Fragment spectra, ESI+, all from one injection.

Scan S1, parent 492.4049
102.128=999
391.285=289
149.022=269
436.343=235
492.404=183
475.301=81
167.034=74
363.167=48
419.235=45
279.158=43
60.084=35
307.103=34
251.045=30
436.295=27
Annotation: Ion formula probably C30H54NO4+. Elutes at 526 s.
Peak formulas, by exact mass: 492.404 = C30H54NO4+ precursor; 436.343 = C26H46NO4+ (C4H8 lost); 391.285 = C24H39O4+; 279.158 = C16H23O4+; 167.034 = C8H7O4+; 102.128 = C6H16N+

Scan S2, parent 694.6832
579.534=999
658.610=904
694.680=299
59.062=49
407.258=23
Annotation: Reads as inorganic or metal-containing ion. Elutes at 527 s.

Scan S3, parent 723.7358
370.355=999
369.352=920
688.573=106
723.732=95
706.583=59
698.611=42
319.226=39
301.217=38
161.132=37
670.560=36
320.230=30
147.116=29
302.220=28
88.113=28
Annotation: Candidate ion formulas, none certain: C46H95N2O3+ (score 0.29, explains 64%). Elutes at 528 s.

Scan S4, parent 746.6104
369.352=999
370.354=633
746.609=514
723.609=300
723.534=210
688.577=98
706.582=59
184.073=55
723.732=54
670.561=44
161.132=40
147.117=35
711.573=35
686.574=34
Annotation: Likely the lipid CE 22:6;O2 (C49H76O4, [M+NH4]+). Elutes at 528 s.

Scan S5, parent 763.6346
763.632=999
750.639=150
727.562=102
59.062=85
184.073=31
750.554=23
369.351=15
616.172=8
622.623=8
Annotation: Ion formula probably C49H83N2O4+. This ion alone may not settle the call. Elutes at 529 s.

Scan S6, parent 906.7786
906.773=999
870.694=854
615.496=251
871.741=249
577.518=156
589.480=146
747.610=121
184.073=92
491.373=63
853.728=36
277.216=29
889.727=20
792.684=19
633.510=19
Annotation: Ion formula C55H104NO8+; adduct and structure open. A better scan would help confirm this. Elutes at 530 s.

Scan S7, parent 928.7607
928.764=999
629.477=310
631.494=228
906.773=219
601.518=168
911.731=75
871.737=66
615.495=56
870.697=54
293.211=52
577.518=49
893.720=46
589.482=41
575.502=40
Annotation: Ion C57H102NO8+, likely [M+NH4]+ of C57H98O8; structure open. Class: Glycerolipids. Elutes at 530 s.
Peak formulas, by exact mass: 928.764 = C57H102NO8+ precursor; 911.731 = C57H99O8+ (NH3 lost); 893.720 = C57H97O7+ (H2O + NH3 lost); 871.737 = C55H99O7+ (C2H3NO lost); 631.494 = C39H67O6+; 629.477 = C39H65O6+; 615.495 = C39H67O5+; 601.518 = C39H69O4+; 589.482 = C37H65O5+; 577.518 = C37H69O4+; 575.502 = C37H67O4+; 293.211 = C18H29O3+

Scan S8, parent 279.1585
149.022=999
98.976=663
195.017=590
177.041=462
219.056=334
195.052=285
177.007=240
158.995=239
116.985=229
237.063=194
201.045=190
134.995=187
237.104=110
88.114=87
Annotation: Ion C16H23O4+, likely [M+H]+ of C16H22O4; structure open. Some main peaks are unassigned, so the spectrum may be mixed. Elutes at 531 s.

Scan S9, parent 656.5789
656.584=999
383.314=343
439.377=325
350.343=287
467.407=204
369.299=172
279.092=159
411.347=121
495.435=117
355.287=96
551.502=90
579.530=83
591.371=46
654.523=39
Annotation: Ion formula probably C39H78NO6+. Class: Glycerolipids. Elutes at 531 s.
Peak formulas, by exact mass: 656.584 = C39H78NO6+ precursor; 551.502 = C35H67O4+; 467.407 = C29H55O4+; 439.377 = C27H51O4+; 411.347 = C25H47O4+; 383.314 = C23H43O4+; 369.299 = C22H41O4+; 350.343 = C23H44NO+

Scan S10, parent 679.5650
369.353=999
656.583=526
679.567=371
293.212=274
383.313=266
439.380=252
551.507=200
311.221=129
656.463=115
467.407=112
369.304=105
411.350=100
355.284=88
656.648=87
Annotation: Ion formula probably C45H75O4+. Class: Steroids and steroid derivatives. A better scan would help confirm this. Elutes at 531 s.
Peak formulas, by exact mass: 679.567 = C45H75O4+ precursor; 551.507 = C35H67O4+; 467.407 = C29H55O4+; 439.380 = C27H51O4+; 411.350 = C25H47O4+; 383.313 = C23H43O4+; 369.353 = C27H45+; 355.284 = C21H39O4+; 311.221 = C18H31O4+; 293.212 = C18H29O3+

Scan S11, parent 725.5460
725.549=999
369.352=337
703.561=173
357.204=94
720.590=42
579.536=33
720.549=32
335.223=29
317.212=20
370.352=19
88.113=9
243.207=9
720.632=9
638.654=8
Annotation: Tentatively CCCCCC(O)C=CC1C(=O)C=CC1CC=CCCCC(=O)OC1CCC2(C)C(=CCC3C2CCC2(C)C(C(C)CCCC(C)C)CCC32)C1 (C47H74O4, [M+Na]+). This ion alone may not settle the call. Elutes at 532 s.
Peak formulas, by exact mass: 725.549 = C47H74NaO4+ precursor; 335.223 = C20H31O4+; 317.212 = C20H29O3+

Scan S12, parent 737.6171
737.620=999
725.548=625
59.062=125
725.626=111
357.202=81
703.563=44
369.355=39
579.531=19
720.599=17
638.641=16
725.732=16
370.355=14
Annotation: Ion formula C47H81N2O4+; adduct and structure open. This ion alone may not settle the call. Elutes at 532 s.

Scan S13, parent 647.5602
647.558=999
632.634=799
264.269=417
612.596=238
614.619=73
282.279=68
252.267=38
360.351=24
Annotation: Ion formula C39H76NaO5+; adduct and structure open. A better scan would help confirm this. Some main peaks are unassigned, so the spectrum may be mixed. Elutes at 537 s.

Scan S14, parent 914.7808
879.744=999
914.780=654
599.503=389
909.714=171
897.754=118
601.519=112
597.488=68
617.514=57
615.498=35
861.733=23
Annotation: Ion formula probably C57H104NO7+. Elutes at 541 s.
Peak formulas, by exact mass: 914.780 = C57H104NO7+ precursor; 897.754 = C57H101O7+ (NH3 lost); 879.744 = C57H99O6+ (H2O + NH3 lost); 617.514 = C39H69O5+; 601.519 = C39H69O4+; 599.503 = C39H67O4+; 597.488 = C39H65O4+

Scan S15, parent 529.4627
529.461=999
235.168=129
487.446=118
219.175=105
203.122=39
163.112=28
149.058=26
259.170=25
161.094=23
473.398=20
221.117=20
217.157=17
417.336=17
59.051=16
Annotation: Ion formula probably C35H61O3+. Elutes at 541 s.
Peak formulas, by exact mass: 529.461 = C35H61O3+ precursor; 473.398 = C31H53O3+ (C4H8 lost); 417.336 = C27H45O3+; 259.170 = C17H23O2+; 235.168 = C15H23O2+; 221.117 = C13H17O3+; 219.175 = C15H23O+; 217.157 = C15H21O+; 163.112 = C11H15O+
Ranked candidates for C35H60O3 [M+H]+: CCCCCCCCCCCCCCCCCCOC(=O)C=Cc1cc(C(C)(C)C)c(O)c(C(C)(C)C)c1 0.12; other 0.88

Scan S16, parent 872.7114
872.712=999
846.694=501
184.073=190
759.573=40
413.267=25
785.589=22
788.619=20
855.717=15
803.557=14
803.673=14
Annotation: Ion C50H99NO8P+, likely [M+H]+ of C50H98NO8P; structure open. A better scan would help confirm this. Elutes at 544 s.
Peak formulas, by exact mass: 872.712 = C50H99NO8P+ precursor; 846.694 = C48H97NO8P+ (C2H2 lost); 184.073 = C5H15NO4P+

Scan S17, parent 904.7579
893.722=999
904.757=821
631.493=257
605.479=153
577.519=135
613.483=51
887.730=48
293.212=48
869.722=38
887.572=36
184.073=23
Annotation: Ion formula C55H102NO8+; adduct and structure open. Elutes at 545 s.

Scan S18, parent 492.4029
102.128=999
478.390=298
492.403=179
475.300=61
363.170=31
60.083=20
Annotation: Ion formula probably C30H54NO4+. Elutes at 546 s.
Peak formulas, by exact mass: 492.403 = C30H54NO4+ precursor; 478.390 = C29H52NO4+ (CH2 lost); 102.128 = C6H16N+

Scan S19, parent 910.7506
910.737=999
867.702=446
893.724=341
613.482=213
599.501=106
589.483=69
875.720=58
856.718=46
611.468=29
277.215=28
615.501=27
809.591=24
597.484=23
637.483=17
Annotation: Ion C57H100NO7+, likely [M+NH4]+ of C57H96O7; structure open. Elutes at 548 s.
Peak formulas, by exact mass: 893.724 = C57H97O7+ (NH3 lost); 875.720 = C57H95O6+ (H2O + NH3 lost); 867.702 = C55H95O7+ (C2H5N lost); 856.718 = C57H94NO4+ (3 H2O lost); 615.501 = C39H67O5+; 613.482 = C39H65O5+; 611.468 = C39H63O5+; 599.501 = C39H67O4+; 597.484 = C39H65O4+; 589.483 = C37H65O5+; 277.215 = C18H29O2+

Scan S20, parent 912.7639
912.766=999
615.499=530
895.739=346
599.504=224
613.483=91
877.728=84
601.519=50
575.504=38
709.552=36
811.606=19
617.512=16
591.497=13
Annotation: Ion formula probably C57H102NO7+. Elutes at 553 s.
Peak formulas, by exact mass: 912.766 = C57H102NO7+ precursor; 895.739 = C57H99O7+ (NH3 lost); 877.728 = C57H97O6+ (H2O + NH3 lost); 615.499 = C39H67O5+; 613.483 = C39H65O5+; 601.519 = C39H69O4+; 599.504 = C39H67O4+; 575.504 = C37H67O4+

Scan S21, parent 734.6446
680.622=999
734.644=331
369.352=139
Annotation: Ion formula C49H84NO3+; adduct and structure open. A better scan would help confirm this. Elutes at 554 s.

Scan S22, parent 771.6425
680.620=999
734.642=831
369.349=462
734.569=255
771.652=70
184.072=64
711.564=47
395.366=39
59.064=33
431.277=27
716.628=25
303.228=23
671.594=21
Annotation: Ion formula probably C44H88N2O6P+. A better scan would help confirm this. Elutes at 555 s.

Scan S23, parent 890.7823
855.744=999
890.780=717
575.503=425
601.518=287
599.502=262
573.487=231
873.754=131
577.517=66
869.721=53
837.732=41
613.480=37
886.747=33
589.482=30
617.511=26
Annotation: Ion formula probably C55H104NO7+. Elutes at 555 s.
Peak formulas, by exact mass: 890.780 = C55H104NO7+ precursor; 873.754 = C55H101O7+ (NH3 lost); 855.744 = C55H99O6+ (H2O + NH3 lost); 837.732 = C55H97O5+ (2 H2O + NH3 lost); 601.518 = C39H69O4+; 577.517 = C37H69O4+; 575.503 = C37H67O4+; 573.487 = C37H65O4+

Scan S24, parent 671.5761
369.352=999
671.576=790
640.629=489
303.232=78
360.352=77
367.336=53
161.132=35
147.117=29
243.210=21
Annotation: Likely the lipid CE 20:5 (C47H74O2, [M+H]+). Elutes at 557 s.
Peak formulas, by exact mass: 671.576 = C47H75O2+ precursor; 369.352 = C27H45+; 367.336 = C27H43+; 303.232 = C20H31O2+

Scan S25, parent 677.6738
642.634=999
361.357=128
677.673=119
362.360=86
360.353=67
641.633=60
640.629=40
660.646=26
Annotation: Reads as inorganic or metal-containing ion. Elutes at 557 s.

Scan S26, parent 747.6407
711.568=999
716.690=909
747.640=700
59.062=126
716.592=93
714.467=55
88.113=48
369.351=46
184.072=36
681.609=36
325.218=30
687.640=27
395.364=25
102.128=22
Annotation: Ion formula C49H83N2O3+; adduct and structure open. This ion alone may not settle the call. Some main peaks are unassigned, so the spectrum may be mixed. Elutes at 558 s.

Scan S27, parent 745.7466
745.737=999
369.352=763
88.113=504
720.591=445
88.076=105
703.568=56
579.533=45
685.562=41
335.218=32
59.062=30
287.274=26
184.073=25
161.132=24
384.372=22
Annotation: By mass alone: 88.113 C5H14N+, 88.076 C4H10NO+. Elutes at 560 s.

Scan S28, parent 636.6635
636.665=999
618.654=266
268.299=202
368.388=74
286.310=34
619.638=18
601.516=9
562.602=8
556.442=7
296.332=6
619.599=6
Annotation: [M+H]+ of C42H85NO2; a weak lead is N-[(2S,3R)-3-hydroxyoctadecan-2-yl]tetracosanamide, CCCCCCCCCCCCCCCCCCCCCCCC(=O)NC(C)C(O)CCCCCCCCCCCCCCC or something close to it. Elutes at 564 s.
Peak formulas, by exact mass: 636.665 = C42H86NO2+ precursor; 619.638 = C42H83O2+ (NH3 lost); 618.654 = C42H84NO+ (H2O lost); 368.388 = C24H50NO+; 286.310 = C18H40NO+; 268.299 = C18H38N+
Ranked candidates for C42H85NO2 [M+H]+: N-[(2S,3R)-3-hydroxyoctadecan-2-yl]tetracosanamide, CCCCCCCCCCCCCCCCCCCCCCCC(=O)NC(C)C(O)CCCCCCCCCCCCCCC 0.53; N-(1-hydroxyoctadecan-2-yl)tetracosanamide, CCCCCCCCCCCCCCCCCCCCCCCC(=O)NC(CO)CCCCCCCCCCCCCCCC 0.05; other 0.42

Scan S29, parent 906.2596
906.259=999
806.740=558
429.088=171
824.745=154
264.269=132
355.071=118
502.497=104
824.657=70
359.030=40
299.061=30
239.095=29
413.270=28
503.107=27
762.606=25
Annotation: Reads as siloxane background ion. A better scan would help confirm this. Elutes at 565 s.

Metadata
Species: Mus musculus
Study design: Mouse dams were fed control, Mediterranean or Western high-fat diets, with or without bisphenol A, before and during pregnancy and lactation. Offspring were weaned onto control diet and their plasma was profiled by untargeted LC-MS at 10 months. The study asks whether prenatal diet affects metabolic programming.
Material: plasma
Treatment: maternal Western diet plus BPA
Time: 10 months
Study: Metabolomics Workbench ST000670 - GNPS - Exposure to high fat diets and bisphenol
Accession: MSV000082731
